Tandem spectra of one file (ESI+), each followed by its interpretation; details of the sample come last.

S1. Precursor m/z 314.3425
high: [314.342 [C20H44NO+ (precursor)]]
mid: [57.071 [C4H9+] 91.928]
low: [62.061 [C2H8NO+] 71.086 [C5H11+] 81.070 [C6H9+] 88.113 [C5H14N+] 91.935 95.086 [C7H11+] 296.333 [C20H42N+ loss of H2O]]
ID: C20H44NO+; most likely C20H43NO as [M+H]+. No structure assigned. RT = 306 s

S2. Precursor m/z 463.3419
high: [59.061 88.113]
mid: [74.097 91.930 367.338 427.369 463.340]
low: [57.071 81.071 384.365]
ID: Losses from the precursor: HCl to 427.369. Small ions: 88.113 C5H14N+, 81.071 C6H9+, 74.097 C4H12N+, 59.061 C2H7N2+, 57.071 C4H9+. Formula: undetermined. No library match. RT = 518 s

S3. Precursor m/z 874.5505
high: [184.074]
mid: [86.097 [C5H12N+] 125.001 146.982 [C2H5NaO4P+] 655.527]
low: [91.930 838.596]
ID: Best ion formula, uncertain: C47H82NNaO10P+. Another ion of the same compound would help confirm this. RT = 722 s

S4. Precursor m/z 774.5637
high: [184.074 [C5H15NO4P+]]
mid: [86.097 [C5H12N+] 774.565 [C42H81NO9P+ (precursor)]]
low: [59.061 91.928 91.933 125.001 [C2H6O4P+] 244.941]
ID: Likely the lipid PC 34:2;O (C42H80NO9P, [M+H]+). RT = 584 s

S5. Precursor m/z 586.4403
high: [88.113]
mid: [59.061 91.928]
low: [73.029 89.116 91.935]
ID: Small ions: 88.113 C5H14N+, 59.061 C2H7N2+. Formula: undetermined. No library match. RT = 464 s

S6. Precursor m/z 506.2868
high: [103.040 [C4H7O3+]]
mid: [59.061 281.167 [C17H26ClO+]]
low: [119.050 [C8H7O+] 506.287 [C25H45ClNO7+ (precursor)]]
ID: C25H45ClNO7+; most likely C25H41ClO7 as [M+NH4]+. No structure assigned. Class: Benzene and substituted derivatives. RT = 249 s.
Possible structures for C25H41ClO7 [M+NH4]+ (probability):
- CCCCCCCCCc1ccc(OCCOCCOCCOCCOCC(=O)O)c(Cl)c1 (in silico): 13%
- something else: 87%

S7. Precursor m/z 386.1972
high: [102.128 [C6H16N+]]
mid: [59.061 88.113 [C5H14N+]]
low: [60.082 [C3H10N+] 103.132 119.049 [C8H7O+]]
ID: Best ion formula, uncertain: C22H28NO5+. Another ion of the same compound would help confirm this. RT = 115 s

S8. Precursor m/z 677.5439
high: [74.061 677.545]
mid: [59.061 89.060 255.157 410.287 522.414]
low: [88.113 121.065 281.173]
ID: Small ions: 89.060 C4H9O2+, 88.113 C5H14N+, 74.061 C3H8NO+, 59.061 C2H7N2+. Formula: undetermined. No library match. RT = 177 s

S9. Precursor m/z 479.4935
high: [84.082 [C5H10N+] 88.113 [C5H14N+] 479.495 [C31H63N2O+ (precursor)]]
mid: [58.066 [C3H8N+] 91.932 123.117 [C9H15+]]
low: [89.116]
ID: Best ion formula, uncertain: C31H63N2O+. RT = 516 s

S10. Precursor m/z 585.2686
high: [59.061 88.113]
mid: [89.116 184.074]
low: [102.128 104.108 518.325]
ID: Small ions: 104.108 C5H14NO+, 88.113 C5H14N+, 59.061 C2H7N2+. Formula: undetermined. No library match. RT = 139 s

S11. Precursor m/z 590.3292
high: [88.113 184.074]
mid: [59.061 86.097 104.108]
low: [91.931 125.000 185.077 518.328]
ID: Small ions: 104.108 C5H14NO+, 88.113 C5H14N+, 86.097 C5H12N+, 59.061 C2H7N2+. Formula: undetermined. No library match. RT = 159 s

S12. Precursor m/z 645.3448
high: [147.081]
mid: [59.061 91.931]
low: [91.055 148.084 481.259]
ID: Small ions: 91.055 C7H7+, 59.061 C2H7N2+. Formula: undetermined. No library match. RT = 275 s

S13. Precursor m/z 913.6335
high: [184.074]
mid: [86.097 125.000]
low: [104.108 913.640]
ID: Small ions: 104.108 C5H14NO+, 86.097 C5H12N+. Formula: undetermined. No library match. RT = 805 s

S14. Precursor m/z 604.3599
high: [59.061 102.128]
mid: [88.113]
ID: Small ions: 102.128 C6H16N+, 88.113 C5H14N+, 59.061 C2H7N2+. Formula: undetermined. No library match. RT = 155 s

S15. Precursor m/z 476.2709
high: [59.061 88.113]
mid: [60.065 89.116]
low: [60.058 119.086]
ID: Small ions: 119.086 C9H11+, 88.113 C5H14N+, 59.061 C2H7N2+. Formula: undetermined. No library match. RT = 132 s

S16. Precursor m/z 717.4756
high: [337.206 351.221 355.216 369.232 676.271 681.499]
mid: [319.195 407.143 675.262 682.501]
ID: Losses from the precursor: HCl to 681.499. Formula: undetermined. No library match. RT = 314 s

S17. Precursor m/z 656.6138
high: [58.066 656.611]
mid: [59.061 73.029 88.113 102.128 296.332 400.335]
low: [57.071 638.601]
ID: Small ions: 102.128 C6H16N+, 88.113 C5H14N+, 73.029 C3H5O2+, 59.061 C2H7N2+, 58.066 C3H8N+, 57.071 C4H9+. Tentative formulas, best first: C42H78N3O2+, score 0.42. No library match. RT = 802 s

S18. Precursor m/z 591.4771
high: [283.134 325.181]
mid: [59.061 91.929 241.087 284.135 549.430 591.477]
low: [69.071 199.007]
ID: Losses from the precursor: C3H6 to 549.430. Small ions: 69.071 C5H9+, 59.061 C2H7N2+. Formula: undetermined. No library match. RT = 619 s

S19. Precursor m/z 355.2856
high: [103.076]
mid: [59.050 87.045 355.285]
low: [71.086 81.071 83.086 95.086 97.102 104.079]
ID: Tentative formulas, best first: C21H39O4+, score 0.76. The first would be C21H38O4 as [M+H]+. Under C21H39O4+: assigned ions: 103.076 C5H11O2+, 97.102 C7H13+, 95.086 C7H11+, 87.045 C4H7O2+, 83.086 C6H11+, 81.071 C6H9+, 71.086 C5H11+, 59.050 C3H7O+. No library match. RT = 179 s

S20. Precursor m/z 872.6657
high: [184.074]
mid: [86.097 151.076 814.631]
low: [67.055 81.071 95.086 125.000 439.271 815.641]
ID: Small ions: 95.086 C7H11+, 86.097 C5H12N+, 81.071 C6H9+, 67.055 C5H7+. Formula: undetermined. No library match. RT = 824 s

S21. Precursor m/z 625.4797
high: [59.061 [C2H7N2+]]
mid: [91.930 102.128 [C6H16N+]]
ID: Best ion formula, uncertain: C35H65N2O7+. Another ion of the same compound would help confirm this. RT = 463 s

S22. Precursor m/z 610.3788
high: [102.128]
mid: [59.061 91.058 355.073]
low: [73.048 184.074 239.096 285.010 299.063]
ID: Small ions: 102.128 C6H16N+, 59.061 C2H7N2+. Formula: undetermined. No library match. RT = 217 s

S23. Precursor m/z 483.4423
high: [57.071 [C4H9+] 59.061 71.086 [C5H11+] 85.102 [C6H13+] 91.931 101.060 [C5H9O2+] 129.055 [C6H9O3+]]
mid: [111.045 [C6H7O2+] 147.066 [C6H11O4+] 297.243 [C18H33O3+]]
ID: C30H59O4+; most likely C30H58O4 as [M+H]+. No structure assigned. Class: Fatty Acyls. A better scan would help confirm this. RT = 500 s.
Possible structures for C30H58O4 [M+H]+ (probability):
- bis(10-methylundecyl) hexanedioate, CC(C)CCCCCCCCCOC(=O)CCCCC(=O)OCCCCCCCCCC(C)C: 15%
- didodecyl hexanedioate, CCCCCCCCCCCCOC(=O)CCCCC(=O)OCCCCCCCCCCCC: 14%
- bis(2-ethyldecyl) hexanedioate, CCCCCCCCC(CC)COC(=O)CCCCC(=O)OCC(CC)CCCCCCCC: 4%
- bis(2-butyloctyl) hexanedioate, CCCCCCC(CCCC)COC(=O)CCCCC(=O)OCC(CCCC)CCCCCC: 4%
- something else: 63%

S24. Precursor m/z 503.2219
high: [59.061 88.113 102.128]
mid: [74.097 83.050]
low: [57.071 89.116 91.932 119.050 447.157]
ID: Small ions: 102.128 C6H16N+, 88.113 C5H14N+, 74.097 C4H12N+, 59.061 C2H7N2+, 57.071 C4H9+. Formula: undetermined. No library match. RT = 161 s

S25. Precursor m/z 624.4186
high: [91.932 327.078 [C18H16O4P+] 383.143 [C22H24O4P+] 439.205 [C26H32O4P+] 495.268 [C30H40O4P+] 551.330 [C34H48O4P+ loss of C4H11N] 607.392 [C38H56O4P+ loss of NH3]]
mid: [496.270 608.394]
low: [57.071 [C4H9+]]
ID: Best ion formula, uncertain: C38H59NO4P+. RT = 742 s.
Possible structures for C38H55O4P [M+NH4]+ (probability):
- CC(C)(C)c1ccc(OP(=O)(Oc2ccc(C(C)(C)C)cc2C(C)(C)C)Oc2ccc(C(C)(C)C)cc2C(C)(C)C)cc1 (in silico): 17%
- something else: 83%

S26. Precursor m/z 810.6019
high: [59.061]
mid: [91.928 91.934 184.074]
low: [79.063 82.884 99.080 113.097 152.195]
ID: The ion is C46H85NO8P+. Some main peaks are unassigned, so the spectrum may be mixed. RT = 347 s

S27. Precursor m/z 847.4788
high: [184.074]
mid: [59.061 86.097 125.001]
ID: Small ions: 86.097 C5H12N+, 59.061 C2H7N2+. Formula: undetermined. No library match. RT = 596 s

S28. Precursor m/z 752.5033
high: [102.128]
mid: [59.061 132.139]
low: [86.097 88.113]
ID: Small ions: 132.139 C7H18NO+, 102.128 C6H16N+, 88.113 C5H14N+, 86.097 C5H12N+, 59.061 C2H7N2+. Formula: undetermined. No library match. RT = 485 s

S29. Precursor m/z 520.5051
high: [91.931 264.269 [C18H34N+] 520.511 [C34H66NO2+ (precursor)]]
mid: [59.061 74.097 [C4H12N+] 88.113 [C5H14N+] 265.273 502.501 [C34H64NO+ loss of H2O]]
low: [69.071 [C5H9+] 109.101 [C8H13+]]
ID: Best ion formula, uncertain: C34H66NO2+. A better scan would help confirm this. RT = 731 s

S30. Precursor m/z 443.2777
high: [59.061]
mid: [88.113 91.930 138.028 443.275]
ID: Small ions: 88.113 C5H14N+, 59.061 C2H7N2+. Formula: undetermined. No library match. RT = 306 s

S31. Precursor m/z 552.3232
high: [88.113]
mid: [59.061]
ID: Small ions: 88.113 C5H14N+, 59.061 C2H7N2+. Formula: undetermined. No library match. RT = 257 s

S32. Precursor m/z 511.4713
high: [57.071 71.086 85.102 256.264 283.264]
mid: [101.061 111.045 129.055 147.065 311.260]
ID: Small ions: 85.102 C6H13+, 71.086 C5H11+, 57.071 C4H9+. Formula: undetermined. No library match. RT = 717 s

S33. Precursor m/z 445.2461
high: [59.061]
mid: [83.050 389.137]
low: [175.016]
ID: Small ions: 59.061 C2H7N2+. Tentative formulas, best first: C23H33N4O5+, score 0.09. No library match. RT = 140 s

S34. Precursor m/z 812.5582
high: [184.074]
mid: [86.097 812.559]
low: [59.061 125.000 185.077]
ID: Small ions: 86.097 C5H12N+, 59.061 C2H7N2+. Formula: undetermined. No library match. RT = 529 s

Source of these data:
Source: Homo sapiens
Acquired on: Q-Exactive
Preparation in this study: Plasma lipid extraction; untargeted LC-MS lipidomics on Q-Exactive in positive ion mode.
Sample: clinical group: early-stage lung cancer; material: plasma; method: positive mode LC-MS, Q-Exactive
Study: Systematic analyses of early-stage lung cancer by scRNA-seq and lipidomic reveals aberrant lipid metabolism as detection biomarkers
